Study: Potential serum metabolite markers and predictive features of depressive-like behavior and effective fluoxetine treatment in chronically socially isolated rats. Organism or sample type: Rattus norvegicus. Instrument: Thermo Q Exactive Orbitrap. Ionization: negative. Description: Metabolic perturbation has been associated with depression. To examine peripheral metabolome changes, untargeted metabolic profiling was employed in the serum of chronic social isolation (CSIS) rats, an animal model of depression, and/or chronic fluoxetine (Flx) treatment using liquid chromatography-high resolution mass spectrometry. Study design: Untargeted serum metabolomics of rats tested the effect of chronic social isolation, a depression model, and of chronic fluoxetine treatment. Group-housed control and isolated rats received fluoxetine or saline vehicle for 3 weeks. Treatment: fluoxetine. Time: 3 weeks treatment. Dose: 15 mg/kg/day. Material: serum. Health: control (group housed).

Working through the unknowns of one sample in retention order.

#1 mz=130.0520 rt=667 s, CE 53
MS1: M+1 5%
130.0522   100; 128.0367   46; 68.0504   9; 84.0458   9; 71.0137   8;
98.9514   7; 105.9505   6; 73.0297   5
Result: No formula scored well. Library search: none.

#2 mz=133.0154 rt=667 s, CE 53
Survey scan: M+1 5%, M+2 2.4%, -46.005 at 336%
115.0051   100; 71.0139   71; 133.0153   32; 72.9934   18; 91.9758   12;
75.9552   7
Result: Neutral losses: H2O to 115.0051. No formula scored well. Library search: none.

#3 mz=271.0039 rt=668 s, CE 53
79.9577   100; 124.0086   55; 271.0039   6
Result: Best ion formula, uncertain: C12H8NaO4S-. Another ion of the same compound would help confirm this. (p = 0.86)

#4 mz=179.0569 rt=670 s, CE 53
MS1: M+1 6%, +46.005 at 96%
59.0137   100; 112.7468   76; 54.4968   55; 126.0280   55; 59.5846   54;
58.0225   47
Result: Best ion formula, uncertain: C7H7N4O2-. Some main peaks are unassigned, so the spectrum may be mixed.

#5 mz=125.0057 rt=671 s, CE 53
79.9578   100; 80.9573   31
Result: Reads as inorganic or metal-containing ion. (p = 0.80) The spectrum may be mixed.

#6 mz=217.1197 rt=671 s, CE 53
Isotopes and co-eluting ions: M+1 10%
217.1197   100 [C9H17N2O4- (precursor)]; 145.0995   32 [C6H13N2O2- (loss of C3H4O2)]; 173.1301   9 [C8H17N2O2- (loss of CO2)]; 122.9958   9; 91.1259   7
Result: C9H17N2O4-; most likely C9H18N2O4 as [M-H]-. No structure assigned. A better scan would help confirm this. (p = 0.73)

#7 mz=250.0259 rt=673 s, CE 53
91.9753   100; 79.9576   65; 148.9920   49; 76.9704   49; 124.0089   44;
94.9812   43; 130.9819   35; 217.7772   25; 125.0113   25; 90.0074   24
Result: Reads as inorganic or metal-containing ion. (p = 0.80)

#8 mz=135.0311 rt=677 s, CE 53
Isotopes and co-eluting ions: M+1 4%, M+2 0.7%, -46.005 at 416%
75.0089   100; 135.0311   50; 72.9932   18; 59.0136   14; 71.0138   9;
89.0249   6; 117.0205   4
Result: Best ion formula, uncertain: C5H3N4O-. A better scan would help confirm this. Some main peaks are unassigned, so the spectrum may be mixed.

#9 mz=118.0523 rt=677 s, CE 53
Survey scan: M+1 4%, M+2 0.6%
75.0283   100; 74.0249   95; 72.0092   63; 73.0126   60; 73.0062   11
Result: No formula scored well. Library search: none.

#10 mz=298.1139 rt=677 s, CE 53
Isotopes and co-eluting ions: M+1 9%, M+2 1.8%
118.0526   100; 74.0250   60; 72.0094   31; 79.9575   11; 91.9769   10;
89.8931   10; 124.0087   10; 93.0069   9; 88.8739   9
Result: Neutral losses: C6H12O6 to 118.0526. No formula scored well. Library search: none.

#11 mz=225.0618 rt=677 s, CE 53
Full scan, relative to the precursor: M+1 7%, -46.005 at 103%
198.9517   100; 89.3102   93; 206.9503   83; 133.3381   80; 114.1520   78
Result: Best ion formula, uncertain: C8H9N4O4-. Another ion of the same compound would help confirm this. Some main peaks are unassigned, so the spectrum may be mixed.

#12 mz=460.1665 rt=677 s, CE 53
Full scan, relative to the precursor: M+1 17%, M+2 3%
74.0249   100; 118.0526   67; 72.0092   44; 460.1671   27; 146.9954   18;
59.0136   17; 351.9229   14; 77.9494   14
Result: No formula scored well. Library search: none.

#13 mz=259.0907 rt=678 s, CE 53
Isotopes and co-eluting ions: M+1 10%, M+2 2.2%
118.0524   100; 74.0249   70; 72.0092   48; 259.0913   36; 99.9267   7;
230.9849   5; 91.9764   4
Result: No formula scored well. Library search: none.

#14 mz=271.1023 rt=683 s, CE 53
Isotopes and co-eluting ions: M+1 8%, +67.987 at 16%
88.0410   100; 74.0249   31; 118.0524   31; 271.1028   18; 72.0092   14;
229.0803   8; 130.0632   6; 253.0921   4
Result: No formula scored well. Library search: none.

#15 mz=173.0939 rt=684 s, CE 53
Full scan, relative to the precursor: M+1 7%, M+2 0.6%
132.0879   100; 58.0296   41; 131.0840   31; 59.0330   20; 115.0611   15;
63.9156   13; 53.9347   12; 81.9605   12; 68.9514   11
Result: Neutral losses: C2H2O to 131.0840. No formula scored well. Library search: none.

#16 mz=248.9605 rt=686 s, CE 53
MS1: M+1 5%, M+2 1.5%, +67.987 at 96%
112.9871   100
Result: Reads as inorganic or metal-containing ion. (p = 0.80)

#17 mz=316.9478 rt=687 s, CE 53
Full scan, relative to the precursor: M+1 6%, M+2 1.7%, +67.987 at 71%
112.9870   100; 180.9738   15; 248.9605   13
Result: Reads as salt cluster ion (C5HO6F6Na2-). (p = 0.95)

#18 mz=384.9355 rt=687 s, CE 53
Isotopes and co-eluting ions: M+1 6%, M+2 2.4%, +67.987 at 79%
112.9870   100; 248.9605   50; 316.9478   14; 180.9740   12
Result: Reads as salt cluster ion (C6O6F9Na2-). (p = 0.96)

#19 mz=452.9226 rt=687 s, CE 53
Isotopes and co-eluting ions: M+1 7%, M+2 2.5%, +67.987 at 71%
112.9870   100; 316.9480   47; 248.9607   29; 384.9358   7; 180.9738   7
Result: Reads as inorganic or metal-containing ion. (p = 0.80)

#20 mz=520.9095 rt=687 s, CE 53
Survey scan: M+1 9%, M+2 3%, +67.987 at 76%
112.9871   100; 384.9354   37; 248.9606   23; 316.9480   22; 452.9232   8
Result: Reads as inorganic or metal-containing ion. (p = 0.80)

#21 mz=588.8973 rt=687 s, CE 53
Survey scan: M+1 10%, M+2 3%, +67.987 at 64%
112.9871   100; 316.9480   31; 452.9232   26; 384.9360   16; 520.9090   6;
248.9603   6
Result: Reads as inorganic or metal-containing ion. (p = 0.80)

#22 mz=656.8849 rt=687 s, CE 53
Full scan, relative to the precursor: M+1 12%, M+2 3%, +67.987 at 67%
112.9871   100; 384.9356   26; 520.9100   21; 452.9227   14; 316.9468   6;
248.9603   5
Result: Reads as inorganic or metal-containing ion. (p = 0.80)

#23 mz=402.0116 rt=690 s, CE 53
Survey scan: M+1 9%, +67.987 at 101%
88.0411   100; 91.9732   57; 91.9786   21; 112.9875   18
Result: Reads as inorganic or metal-containing ion. (p = 0.65)

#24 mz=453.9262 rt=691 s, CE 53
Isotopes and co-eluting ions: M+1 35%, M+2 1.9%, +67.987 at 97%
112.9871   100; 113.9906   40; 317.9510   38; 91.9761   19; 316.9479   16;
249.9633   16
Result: Reads as inorganic or metal-containing ion. (p = 0.80)

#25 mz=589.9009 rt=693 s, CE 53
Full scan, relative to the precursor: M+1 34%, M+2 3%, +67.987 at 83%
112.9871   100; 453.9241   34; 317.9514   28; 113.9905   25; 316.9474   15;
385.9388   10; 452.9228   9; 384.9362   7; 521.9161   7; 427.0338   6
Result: Reads as inorganic or metal-containing ion. (p = 0.80)

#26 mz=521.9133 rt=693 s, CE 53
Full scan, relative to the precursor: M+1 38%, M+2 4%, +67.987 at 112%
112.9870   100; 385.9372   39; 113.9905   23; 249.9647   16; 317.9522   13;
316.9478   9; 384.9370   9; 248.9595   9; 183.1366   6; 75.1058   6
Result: Reads as inorganic or metal-containing ion. (p = 0.80)

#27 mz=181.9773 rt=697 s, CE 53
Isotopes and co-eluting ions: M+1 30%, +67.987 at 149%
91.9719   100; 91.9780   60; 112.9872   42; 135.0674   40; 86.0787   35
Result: Reads as inorganic or metal-containing ion. (p = 0.65)

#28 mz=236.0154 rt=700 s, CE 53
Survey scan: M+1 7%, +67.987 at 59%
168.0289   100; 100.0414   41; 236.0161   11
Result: Reads as salt cluster ion (C6H8NO6Na2-). (p = 0.97)

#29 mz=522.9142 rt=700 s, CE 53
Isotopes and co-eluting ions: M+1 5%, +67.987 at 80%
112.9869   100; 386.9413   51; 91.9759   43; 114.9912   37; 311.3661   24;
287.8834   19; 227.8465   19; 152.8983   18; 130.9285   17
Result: Reads as inorganic or metal-containing ion. (p = 0.80)

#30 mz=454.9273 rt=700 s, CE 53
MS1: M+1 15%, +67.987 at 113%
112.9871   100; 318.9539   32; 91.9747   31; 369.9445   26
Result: Reads as inorganic or metal-containing ion. (p = 0.80)

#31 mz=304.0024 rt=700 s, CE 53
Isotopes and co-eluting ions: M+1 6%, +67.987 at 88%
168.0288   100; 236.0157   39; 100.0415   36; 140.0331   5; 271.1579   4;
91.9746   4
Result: Reads as salt cluster ion (C7H9NO8Na3-). (p = 0.97)

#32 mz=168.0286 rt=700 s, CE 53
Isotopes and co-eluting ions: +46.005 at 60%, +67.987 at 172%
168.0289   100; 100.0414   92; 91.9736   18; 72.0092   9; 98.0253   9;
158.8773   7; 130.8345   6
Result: No formula scored well. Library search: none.

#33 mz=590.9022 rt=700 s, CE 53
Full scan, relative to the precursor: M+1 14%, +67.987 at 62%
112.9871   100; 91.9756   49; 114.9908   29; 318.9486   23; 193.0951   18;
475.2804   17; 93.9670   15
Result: Reads as inorganic or metal-containing ion. (p = 0.80)

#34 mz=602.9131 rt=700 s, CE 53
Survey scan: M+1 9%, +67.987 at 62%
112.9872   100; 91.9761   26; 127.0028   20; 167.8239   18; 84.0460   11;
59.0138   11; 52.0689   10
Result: Reads as inorganic or metal-containing ion. (p = 0.80)
